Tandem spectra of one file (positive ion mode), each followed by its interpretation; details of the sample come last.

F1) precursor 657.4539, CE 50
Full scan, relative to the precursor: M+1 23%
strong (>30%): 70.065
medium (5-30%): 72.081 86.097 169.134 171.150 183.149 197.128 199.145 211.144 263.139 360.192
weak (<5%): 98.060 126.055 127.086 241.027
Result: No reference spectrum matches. Ranked ion formulas (unconfirmed): C32H61N6O8+ (score 0.43, explains 88%). Fragments with one fitting formula: 171.150 C9H19N2O+, 169.134 C9H17N2O+, 86.097 C5H12N+, 72.081 C4H10N+, 70.065 C4H8N+. tR 0.9 min.

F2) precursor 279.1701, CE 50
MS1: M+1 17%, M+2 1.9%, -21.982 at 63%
strong (>30%): 86.096 [C5H12N+] 120.081 [C8H10N+]
medium (5-30%): 70.065 [C4H8N+] 103.054 [C8H7+]
Result: [M+H]+ of C15H22N2O3; a weak lead is H-Phe-Leu-OH, CC(C)CC(NC(=O)C(N)Cc1ccccc1)C(=O)O or something close to it. Class: Carboxylic acids and derivatives. (p = 0.54). tR 0.9 min.

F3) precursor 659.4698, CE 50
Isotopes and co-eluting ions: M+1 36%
strong (>30%): 70.065 [C4H8N+] 72.081 [C4H10N+] 86.096 [C5H12N+]
medium (5-30%): 171.149 [C9H19N2O+] 183.149 [C10H19N2O+] 199.144 [C10H19N2O2+] 199.180 [C11H23N2O+] 227.176 231.168
weak (<5%): 82.056 185.165 [C10H21N2O+] 197.144 256.942 281.965 284.807 479.177
Result: Ion formula probably C32H63N6O8+. (p = 0.84). tR 0.9 min.
Candidates for C16H31N3O4 [2M+H]+, with the chance of each: Val-Leu-Val, CC(C)CC(NC(=O)C(N)C(C)C)C(=O)NC(C(=O)O)C(C)C, p=18% | Val-Val-Ile, CCC(C)C(NC(=O)C(NC(=O)C(N)C(C)C)C(C)C)C(=O)O, p=8% | Val-Ile-Val, CCC(C)C(NC(=O)C(N)C(C)C)C(=O)NC(C(=O)O)C(C)C, p=5% | Val-Val-Leu, CC(C)CC(NC(=O)C(NC(=O)C(N)C(C)C)C(C)C)C(=O)O, p=4% | not listed, p=65%

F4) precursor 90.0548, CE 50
strong (>30%): 44.049 [C2H6N+ (CH2O2 lost)]
medium (5-30%): 90.055 [C3H8NO2+ precursor]
Result: Likely formula C3H7NO2 ([M+H]+, ion C3H8NO2+). (p = 0.83). tR 0.9 min.
Candidates for C3H7NO2 [M+H]+, with the chance of each: Alanine, CC(N)C(=O)O, p=34% | not listed, p=66%

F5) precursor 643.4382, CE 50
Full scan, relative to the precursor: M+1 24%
strong (>30%): 70.065 [C4H8N+]
medium (5-30%): 72.081 [C4H10N+] 84.081 [C5H10N+] 86.096 [C5H12N+] 150.100 169.133 [C9H17N2O+] 183.150 [C10H19N2O+] 185.164 [C10H21N2O+] 197.128 [C10H17N2O2+] 436.840 624.795
weak (<5%): 86.007 223.888 624.572
Result: Ion formula probably C31H59N6O8+. (p = 0.57). tR 0.9 min.

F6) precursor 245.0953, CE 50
strong (>30%): 86.096 [C5H12N+]
medium (5-30%): 70.065 [C4H8N+] 120.081 [C8H10N+] 181.097 [C9H13N2O2+ (CH4OS lost)]
weak (<5%): 69.070 [C5H9+] 154.073
Result: Likely formula C10H16N2O3S ([M+H]+, ion C10H17N2O3S+). Class: Carboxylic acids and derivatives. (p = 0.76) The spectrum may be mixed. tR 0.9 min.
Candidates for C10H16N2O3S [M+H]+, with the chance of each: Cyclo(L-Pro-OMet), C[S+]([O-])CCC1NC(=O)C2CCCN2C1=O, p=15% | not listed, p=85%

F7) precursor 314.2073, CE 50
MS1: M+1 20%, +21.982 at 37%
strong (>30%): 70.065 [C4H8N+]
medium (5-30%): 72.081 [C4H10N+] 169.133 [C9H17N2O+]
weak (<5%): 86.096 [C5H12N+] 197.129
Result: [M+H]+ of C15H27N3O4; a weak lead is Pro-Val-Val, CC(C)C(NC(=O)C(NC(=O)C1CCCN1)C(C)C)C(=O)O or something close to it. (p = 0.67). tR 1.0 min.
Candidates for C15H27N3O4 [M+H]+, with the chance of each: Pro-Val-Val, CC(C)C(NC(=O)C(NC(=O)C1CCCN1)C(C)C)C(=O)O, p=67% | not listed, p=33%

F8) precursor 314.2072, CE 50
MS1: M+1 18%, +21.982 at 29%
strong (>30%): 70.065 [C4H8N+]
medium (5-30%): 72.081 [C4H10N+] 169.133 [C9H17N2O+]
weak (<5%): 86.096 197.127
Result: [M+H]+ of C15H27N3O4; a weak lead is Pro-Val-Val, CC(C)C(NC(=O)C(NC(=O)C1CCCN1)C(C)C)C(=O)O or something close to it. (p = 0.67). tR 0.9 min.
Candidates for C15H27N3O4 [M+H]+, with the chance of each: Pro-Val-Val, CC(C)C(NC(=O)C(NC(=O)C1CCCN1)C(C)C)C(=O)O, p=67% | not listed, p=33%

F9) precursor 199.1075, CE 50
strong (>30%): 72.081 [C4H10N+] 86.096 [C5H12N+]
medium (5-30%): 69.070 [C5H9+] 70.065 [C4H8N+] 125.071 [C6H9N2O+ (C3H6O2 lost)] 153.102 [C8H13N2O+ (CH2O2 lost)]
weak (<5%): 55.054 105.070 181.097 [C9H13N2O2+ (H2O lost)]
Result: Likely formula C9H14N2O3 ([M+H]+, ion C9H15N2O3+). (p = 0.86) The spectrum may be mixed. tR 1.0 min.

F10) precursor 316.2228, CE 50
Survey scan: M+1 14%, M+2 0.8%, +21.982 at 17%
strong (>30%): 72.081 [C4H10N+]
medium (5-30%): 55.054 [C4H7+] 86.096 [C5H12N+] 171.149 [C9H19N2O+]
Result: Likely CC(C)C(N)C(=O)NC(C(=O)NC(C(=O)O)C(C)C)C(C)C or a close isomer (C15H29N3O4, [M+H]+). Class: Polypeptides. (p = 0.77). tR 0.9 min.
Candidates for C15H29N3O4 [M+H]+, with the chance of each: CC(C)C(N)C(=O)NC(C(=O)NC(C(=O)O)C(C)C)C(C)C, p=77% | not listed, p=23%

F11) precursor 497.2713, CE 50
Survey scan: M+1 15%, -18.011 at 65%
strong (>30%): 70.065 [C4H8N+] 127.086 [C6H11N2O+]
medium (5-30%): 72.081 [C4H10N+] 155.082 [C7H11N2O2+] 187.108 [C8H15N2O3+] 244.130 [C10H18N3O4+]
weak (<5%): 169.134 [C9H17N2O+] 236.141
Result: [M+H]+ of C22H36N6O7; a weak lead is CC(NC(=O)C1CCCN1C(=O)CNC(=O)C(NC(=O)C1CCCN1C(=O)CN)C(C)C)C(=O)O or something close to it. Class: Polypeptides. (p = 0.53). tR 1.0 min.
Candidates for C22H36N6O7 [M+H]+, with the chance of each: CC(NC(=O)C1CCCN1C(=O)CNC(=O)C(NC(=O)C1CCCN1C(=O)CN)C(C)C)C(=O)O, p=41% | not listed, p=59%

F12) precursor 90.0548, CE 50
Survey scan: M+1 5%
strong (>30%): 44.049 [C2H6N+ (CH2O2 lost)]
medium (5-30%): 90.055 [C3H8NO2+ precursor]
Result: Likely formula C3H7NO2 ([M+H]+, ion C3H8NO2+). (p = 0.76). tR 1.0 min.
Candidates for C3H7NO2 [M+H]+, with the chance of each: Alanine, CC(N)C(=O)O, p=34% | Sarcosine, CNCC(=O)O, p=3% | not listed, p=63%

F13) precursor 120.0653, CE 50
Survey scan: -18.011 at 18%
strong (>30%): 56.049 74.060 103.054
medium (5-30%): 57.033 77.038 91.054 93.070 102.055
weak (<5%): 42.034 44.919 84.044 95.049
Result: The ion is C4H10NO3+. tR 0.9 min.

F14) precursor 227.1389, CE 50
strong (>30%): 86.096 [C5H12N+]
medium (5-30%): 68.049 [C4H6N+] 69.070 [C5H9+] 70.065 [C4H8N+] 82.065 [C5H8N+] 86.060 [C4H8NO+] 105.070 [C8H9+] 153.138 [C9H17N2+ (C2H2O3 lost)] 181.134 [C10H17N2O+ (CH2O2 lost)] 227.138 [C11H19N2O3+ precursor]
weak (<5%): 72.081 113.070 [C5H9N2O+] 114.055 124.112 [C8H14N+] 125.071 149.108
Result: Likely formula C11H18N2O3 ([M+H]+, ion C11H19N2O3+). Class: Carboxylic acids and derivatives. (p = 0.89) The spectrum may be mixed. tR 0.9 min.
Candidates for C11H18N2O3 [M+H]+, with the chance of each: CC(C)CC1NC(=O)C2C(O)CCN2C1=O, p=6% | CCC(C)C1NC(=O)C2C(O)CCN2C1=O, p=6% | CC(C)CC1N=C(O)C2CCC(O)N2C1=O, p=5% | Staphyloamide A, CCC(C)C1NC(=O)C2(O)CCCN2C1=O, p=4% | not listed, p=79%

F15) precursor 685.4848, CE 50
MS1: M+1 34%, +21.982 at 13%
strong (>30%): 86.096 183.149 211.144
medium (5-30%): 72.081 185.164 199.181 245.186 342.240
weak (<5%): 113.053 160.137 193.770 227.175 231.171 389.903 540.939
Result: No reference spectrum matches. Ranked ion formulas (unconfirmed): C33H69N2O12+ (score 0.17, explains 79%). Fragments with one fitting formula: 86.096 C5H12N+, 72.081 C4H10N+. tR 0.9 min.

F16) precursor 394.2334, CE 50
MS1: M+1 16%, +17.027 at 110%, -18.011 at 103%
strong (>30%): 72.081 [C4H10N+] 86.096 [C5H12N+] 136.076 [C8H10NO+]
medium (5-30%): 55.054 [C4H7+] 70.065 [C4H8N+] 91.054 [C7H7+] 119.049 [C8H7O+] 120.080 [C8H10N+] 185.165 [C10H21N2O+] 235.144 [C13H19N2O2+]
weak (<5%): 84.108 110.071 [C5H8N3+] 121.084 130.065 138.101
Result: [M+H]+ of C20H31N3O5; a weak lead is Tyr-Val-Leu, CC(C)CC(NC(=O)C(NC(=O)C(N)Cc1ccc(O)cc1)C(C)C)C(=O)O or something close to it. (p = 0.52). tR 1.0 min.
Candidates for C20H31N3O5 [M+H]+, with the chance of each: Tyr-Val-Leu, CC(C)CC(NC(=O)C(NC(=O)C(N)Cc1ccc(O)cc1)C(C)C)C(=O)O, p=25% | Tyr-Val-Ile, CCC(C)C(NC(=O)C(NC(=O)C(N)Cc1ccc(O)cc1)C(C)C)C(=O)O, p=7% | not listed, p=68%

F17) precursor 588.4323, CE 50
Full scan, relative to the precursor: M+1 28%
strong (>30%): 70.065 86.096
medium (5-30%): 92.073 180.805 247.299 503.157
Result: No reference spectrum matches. No formula scored well. Fragments with one fitting formula: 86.096 C5H12N+, 70.065 C4H8N+. tR 0.9 min.

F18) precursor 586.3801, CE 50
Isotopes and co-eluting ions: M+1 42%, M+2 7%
strong (>30%): 70.065 [C4H8N+] 86.096 [C5H12N+] 513.196
medium (5-30%): 72.081 [C4H10N+] 84.081 [C5H10N+] 154.050 [C7H8NO3+] 245.186 [C12H25N2O3+] 298.093 [C14H12N5O3+] 352.106 367.129 456.176
weak (<5%): 69.070 [C5H9+] 96.082 211.145 247.183 330.958
Result: Ion formula probably C28H52N5O8+. The call may need more than this one scan. (p = 0.80). tR 0.9 min.

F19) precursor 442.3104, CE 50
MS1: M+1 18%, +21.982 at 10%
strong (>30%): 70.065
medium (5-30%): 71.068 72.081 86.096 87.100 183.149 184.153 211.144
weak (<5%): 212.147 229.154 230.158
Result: Likely formula C22H40N4O5 ([M+H]+, ion C22H41N4O5+). The selected precursor is its M+1 isotope peak. (p = 0.92). tR 0.9 min.

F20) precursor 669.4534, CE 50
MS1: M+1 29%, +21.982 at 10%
strong (>30%): 84.081 [C5H10N+] 86.096 [C5H12N+] 169.134 [C9H17N2O+] 183.149 [C10H19N2O+] 211.145 [C11H19N2O2+]
medium (5-30%): 72.081 [C4H10N+] 86.060 [C4H8NO+] 127.086 [C6H11N2O+] 190.030 197.129 [C10H17N2O2+] 231.170 [C11H23N2O3+] 235.765 240.025 [C8H6N3O6+] 328.220 [C11H30N5O6+]
Result: Ion formula probably C33H61N6O8+. (p = 0.72). tR 0.9 min.

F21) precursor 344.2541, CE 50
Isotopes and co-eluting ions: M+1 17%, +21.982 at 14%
strong (>30%): 86.096 [C5H12N+]
medium (5-30%): 69.070 [C5H9+] 72.081 [C4H10N+] 199.180 [C11H23N2O+]
weak (<5%): 70.065 185.165
Result: [M+H]+ of C17H33N3O4; a weak lead is Leu-Ile-Val, CCC(C)C(NC(=O)C(N)CC(C)C)C(=O)NC(C(=O)O)C(C)C or something close to it. (p = 0.52). tR 0.9 min.
Candidates for C17H33N3O4 [M+H]+, with the chance of each: Ile-Ile-Val, CCC(C)C(N)C(=O)NC(C(=O)NC(C(=O)O)C(C)C)C(C)CC, p=18% | Leu-Ile-Val, CCC(C)C(NC(=O)C(N)CC(C)C)C(=O)NC(C(=O)O)C(C)C, p=7% | Ile-Leu-Val, CCC(C)C(N)C(=O)NC(CC(C)C)C(=O)NC(C(=O)O)C(C)C, p=7% | Leu-Leu-Val, CC(C)CC(N)C(=O)NC(CC(C)C)C(=O)NC(C(=O)O)C(C)C, p=5% | not listed, p=63%

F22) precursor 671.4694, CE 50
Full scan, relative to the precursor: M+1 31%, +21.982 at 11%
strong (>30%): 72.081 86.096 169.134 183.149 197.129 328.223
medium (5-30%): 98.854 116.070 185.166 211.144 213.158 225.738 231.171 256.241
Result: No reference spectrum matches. Ranked ion formulas (unconfirmed): C33H63N6O8+ (score 0.45, explains 78%). Fragments with one fitting formula: 169.134 C9H17N2O+, 116.070 C5H10NO2+, 86.096 C5H12N+, 72.081 C4H10N+. tR 0.9 min.

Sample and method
Instrument: Thermo Orbitrap Exploris 240
Run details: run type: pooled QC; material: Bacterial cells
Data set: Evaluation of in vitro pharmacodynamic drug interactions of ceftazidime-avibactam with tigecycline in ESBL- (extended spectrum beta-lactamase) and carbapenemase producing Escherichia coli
